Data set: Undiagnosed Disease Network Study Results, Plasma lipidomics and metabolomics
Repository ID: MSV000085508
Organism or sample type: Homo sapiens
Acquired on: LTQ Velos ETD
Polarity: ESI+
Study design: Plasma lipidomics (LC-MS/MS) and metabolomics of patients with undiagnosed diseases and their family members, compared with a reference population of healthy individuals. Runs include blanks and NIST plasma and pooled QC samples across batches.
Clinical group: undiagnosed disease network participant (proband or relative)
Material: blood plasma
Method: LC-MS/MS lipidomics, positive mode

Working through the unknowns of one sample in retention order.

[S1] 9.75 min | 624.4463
104.1066 0.076
133.0859 0.085
141.0183 0.094 [C6H5O4+]
154.1755 0.032
157.9408 0.030
165.0911 1.000 [C10H13O2+]
169.1950 0.033
184.0741 0.085
235.9465 0.038
293.9652 0.038
312.8594 0.046
431.3865 0.169
490.3851 0.040
507.1231 0.037
539.1540 0.047
550.6133 0.038
586.9182 0.039
587.2941 0.041
594.1351 0.044
605.4542 0.070
606.4548 0.051
Assignment: Tentative composition C35H62NO8+. A better scan would help confirm this. Estimated probability 0.74.

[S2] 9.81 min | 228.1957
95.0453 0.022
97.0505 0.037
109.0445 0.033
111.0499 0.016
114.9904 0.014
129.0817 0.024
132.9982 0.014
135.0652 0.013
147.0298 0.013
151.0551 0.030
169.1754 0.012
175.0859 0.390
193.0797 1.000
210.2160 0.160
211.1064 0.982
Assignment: Tentative composition C13H26NO2+. Some main peaks are unassigned, so the spectrum may be mixed.

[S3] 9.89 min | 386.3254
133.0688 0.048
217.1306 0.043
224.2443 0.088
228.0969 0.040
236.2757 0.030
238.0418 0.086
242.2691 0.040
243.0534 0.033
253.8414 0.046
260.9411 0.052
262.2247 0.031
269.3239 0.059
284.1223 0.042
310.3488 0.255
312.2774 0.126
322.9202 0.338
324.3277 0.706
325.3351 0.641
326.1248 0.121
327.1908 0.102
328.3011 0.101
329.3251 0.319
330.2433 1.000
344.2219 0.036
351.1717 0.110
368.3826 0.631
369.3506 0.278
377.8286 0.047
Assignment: Tentative composition C22H44NO4+. Some main peaks are unassigned, so the spectrum may be mixed.

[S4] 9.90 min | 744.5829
97.1008 0.085 [C7H13+]
99.1167 0.017
111.1168 0.060 [C8H15+]
113.1327 0.013
117.0909 0.122 [C6H13O2+]
125.1321 0.014
127.1486 0.011
131.0704 0.050 [C6H11O3+]
133.0859 1.000 [C6H13O3+]
135.1022 0.016
141.1637 0.015
161.1169 0.015
175.0964 0.022
177.1122 0.293 [C8H17O4+]
184.0732 0.086
221.1389 0.031
225.2566 0.012
313.3094 0.018
659.4368 0.011
685.4465 0.016
Assignment: Tentatively CCCCCCCCCCCCCCCCOCCOCCOCCOCCOCCOCCOCCOCCOCCOCCOCCO or a related isomer (C38H78O12, [M+NH4]+). Class: Organooxygen compounds. Estimated probability 0.62.
Candidates for C38H78O12 [M+NH4]+, with the chance of each: CCCCCCCCCCCCCCCCOCCOCCOCCOCCOCCOCCOCCOCCOCCOCCOCCO, p=62% | something else, p=38%

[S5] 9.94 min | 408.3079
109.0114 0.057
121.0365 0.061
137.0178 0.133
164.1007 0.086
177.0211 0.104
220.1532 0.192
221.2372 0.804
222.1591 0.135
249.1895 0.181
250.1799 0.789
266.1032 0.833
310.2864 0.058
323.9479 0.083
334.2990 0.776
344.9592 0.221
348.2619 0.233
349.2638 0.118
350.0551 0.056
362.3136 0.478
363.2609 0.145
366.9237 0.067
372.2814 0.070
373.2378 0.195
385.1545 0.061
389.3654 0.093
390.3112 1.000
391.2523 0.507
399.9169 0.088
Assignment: Tentative composition C22H43NNaO4+. Another ion of the same compound would help confirm this. Some main peaks are unassigned, so the spectrum may be mixed.

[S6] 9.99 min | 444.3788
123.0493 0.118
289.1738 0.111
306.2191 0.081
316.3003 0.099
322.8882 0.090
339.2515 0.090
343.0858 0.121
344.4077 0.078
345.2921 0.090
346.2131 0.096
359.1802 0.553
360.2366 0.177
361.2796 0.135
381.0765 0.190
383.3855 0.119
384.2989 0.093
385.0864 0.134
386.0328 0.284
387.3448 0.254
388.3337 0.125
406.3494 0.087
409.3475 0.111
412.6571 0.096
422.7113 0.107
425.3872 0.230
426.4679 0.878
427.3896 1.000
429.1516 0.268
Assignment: Likely siloxane background ion. A better scan would help confirm this. Estimated probability 0.93.

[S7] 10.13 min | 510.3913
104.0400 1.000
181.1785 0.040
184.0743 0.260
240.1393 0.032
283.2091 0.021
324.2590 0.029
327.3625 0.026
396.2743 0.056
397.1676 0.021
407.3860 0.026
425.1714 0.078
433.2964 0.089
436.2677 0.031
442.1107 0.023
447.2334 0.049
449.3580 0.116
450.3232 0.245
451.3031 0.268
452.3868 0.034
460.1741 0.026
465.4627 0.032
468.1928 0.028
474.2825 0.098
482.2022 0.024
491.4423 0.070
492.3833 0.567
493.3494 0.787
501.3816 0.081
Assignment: C26H57NO6P+; most likely C26H56NO6P as [M+H]+. No structure assigned.

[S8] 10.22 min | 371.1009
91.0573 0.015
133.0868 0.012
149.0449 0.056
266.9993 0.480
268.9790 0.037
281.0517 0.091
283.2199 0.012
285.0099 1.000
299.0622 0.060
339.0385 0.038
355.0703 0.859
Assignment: Likely siloxane background ion. A better scan would help confirm this. Estimated probability 0.93.

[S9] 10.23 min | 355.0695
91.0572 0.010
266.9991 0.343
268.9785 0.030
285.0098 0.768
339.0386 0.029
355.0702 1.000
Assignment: Likely siloxane background ion. Estimated probability 0.95.

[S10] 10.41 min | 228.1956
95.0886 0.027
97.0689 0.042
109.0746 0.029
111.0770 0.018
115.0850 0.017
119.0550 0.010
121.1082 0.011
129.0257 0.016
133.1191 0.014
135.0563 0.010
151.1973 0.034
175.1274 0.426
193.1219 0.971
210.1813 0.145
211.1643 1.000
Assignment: Composition C13H26NO2+; not identified further. A better scan would help confirm this. Some main peaks are unassigned, so the spectrum may be mixed.

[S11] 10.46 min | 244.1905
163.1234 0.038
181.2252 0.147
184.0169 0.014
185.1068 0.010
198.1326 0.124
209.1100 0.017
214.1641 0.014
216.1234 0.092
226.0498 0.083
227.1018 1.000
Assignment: Composition C13H26NO3+; not identified further. A better scan would help confirm this. Some main peaks are unassigned, so the spectrum may be mixed.

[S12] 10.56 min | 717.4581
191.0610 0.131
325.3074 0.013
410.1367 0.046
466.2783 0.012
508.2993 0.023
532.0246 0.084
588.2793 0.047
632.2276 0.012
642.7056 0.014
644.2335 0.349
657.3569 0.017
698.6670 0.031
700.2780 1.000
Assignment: Tentative composition C42H61N4O6+. A better scan would help confirm this. Some main peaks are unassigned, so the spectrum may be mixed.

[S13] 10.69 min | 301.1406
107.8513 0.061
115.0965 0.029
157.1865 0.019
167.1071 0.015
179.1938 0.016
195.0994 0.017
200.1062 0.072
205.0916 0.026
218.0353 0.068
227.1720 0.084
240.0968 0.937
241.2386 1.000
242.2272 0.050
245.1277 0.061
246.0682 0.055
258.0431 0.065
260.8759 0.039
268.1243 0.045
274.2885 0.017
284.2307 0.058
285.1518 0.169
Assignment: Tentative composition C16H22NaO4+. A better scan would help confirm this.

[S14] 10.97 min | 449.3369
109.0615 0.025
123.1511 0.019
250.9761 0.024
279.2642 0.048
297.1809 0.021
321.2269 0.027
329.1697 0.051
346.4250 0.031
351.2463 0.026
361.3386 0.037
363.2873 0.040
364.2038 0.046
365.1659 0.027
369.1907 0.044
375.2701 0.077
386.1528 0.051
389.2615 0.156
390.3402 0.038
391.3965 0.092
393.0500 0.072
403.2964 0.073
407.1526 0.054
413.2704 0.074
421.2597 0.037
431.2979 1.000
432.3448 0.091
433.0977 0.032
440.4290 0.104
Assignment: Tentative composition C26H45N2O4+. A better scan would help confirm this. Some main peaks are unassigned, so the spectrum may be mixed.

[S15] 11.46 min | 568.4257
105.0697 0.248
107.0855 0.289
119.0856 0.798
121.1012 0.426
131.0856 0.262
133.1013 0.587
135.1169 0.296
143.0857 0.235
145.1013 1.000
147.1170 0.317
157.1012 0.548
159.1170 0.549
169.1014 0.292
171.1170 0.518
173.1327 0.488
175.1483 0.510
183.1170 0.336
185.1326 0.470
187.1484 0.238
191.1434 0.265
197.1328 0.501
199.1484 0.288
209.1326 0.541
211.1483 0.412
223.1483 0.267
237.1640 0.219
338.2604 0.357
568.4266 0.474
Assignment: By mass alone: 173.1327 C13H17+, 171.1170 C13H15+, 169.1014 C13H13+, 159.1170 C12H15+, 157.1012 C12H13+, 147.1170 C11H15+, 145.1013 C11H13+, 143.0857 C11H11+, 135.1169 C10H15+, 133.1013 C10H13+, 131.0856 C10H11+, 121.1012 C9H13+, 119.0856 C9H11+, 107.0855 C8H11+, 105.0697 C8H9+. Formula candidates: C38H54N3O+ (score 0.14, explains 100%).

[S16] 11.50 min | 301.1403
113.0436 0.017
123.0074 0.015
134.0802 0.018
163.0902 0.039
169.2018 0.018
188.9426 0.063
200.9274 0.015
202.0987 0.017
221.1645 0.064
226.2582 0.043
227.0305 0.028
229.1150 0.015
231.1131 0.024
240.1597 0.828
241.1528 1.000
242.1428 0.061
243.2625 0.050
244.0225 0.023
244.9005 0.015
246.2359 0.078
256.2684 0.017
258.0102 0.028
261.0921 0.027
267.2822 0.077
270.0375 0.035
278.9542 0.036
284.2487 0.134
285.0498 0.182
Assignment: Composition C16H22NaO4+; not identified further. Another ion of the same compound would help confirm this. Some main peaks are unassigned, so the spectrum may be mixed.

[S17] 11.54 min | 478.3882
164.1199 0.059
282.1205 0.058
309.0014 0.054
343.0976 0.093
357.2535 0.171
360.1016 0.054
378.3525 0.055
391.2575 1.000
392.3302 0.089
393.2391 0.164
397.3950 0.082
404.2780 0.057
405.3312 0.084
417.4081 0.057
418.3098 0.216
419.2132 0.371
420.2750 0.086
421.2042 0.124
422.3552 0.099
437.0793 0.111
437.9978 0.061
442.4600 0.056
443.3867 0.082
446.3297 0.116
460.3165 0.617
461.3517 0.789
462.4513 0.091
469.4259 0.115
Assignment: Tentative composition C29H52NO4+. Some main peaks are unassigned, so the spectrum may be mixed.

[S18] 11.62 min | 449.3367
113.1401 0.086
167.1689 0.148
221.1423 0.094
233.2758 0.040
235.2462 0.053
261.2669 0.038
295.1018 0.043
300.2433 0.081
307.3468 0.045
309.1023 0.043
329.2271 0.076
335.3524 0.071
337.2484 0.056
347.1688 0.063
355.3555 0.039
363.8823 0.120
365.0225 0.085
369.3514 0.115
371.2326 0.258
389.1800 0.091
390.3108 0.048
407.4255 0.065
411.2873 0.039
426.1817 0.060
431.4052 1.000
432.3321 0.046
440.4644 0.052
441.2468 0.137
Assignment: Tentative composition C26H45N2O4+. A better scan would help confirm this. Some main peaks are unassigned, so the spectrum may be mixed.

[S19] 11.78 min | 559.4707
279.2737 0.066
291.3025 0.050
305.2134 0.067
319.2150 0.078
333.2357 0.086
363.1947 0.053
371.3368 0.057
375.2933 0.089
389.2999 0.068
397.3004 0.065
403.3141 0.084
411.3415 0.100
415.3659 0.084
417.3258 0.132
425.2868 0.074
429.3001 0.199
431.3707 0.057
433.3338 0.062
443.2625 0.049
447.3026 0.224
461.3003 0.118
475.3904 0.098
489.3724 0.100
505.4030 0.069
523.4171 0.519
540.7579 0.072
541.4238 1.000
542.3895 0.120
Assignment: Tentative composition C36H63O4+. A better scan would help confirm this. Some main peaks are unassigned, so the spectrum may be mixed.
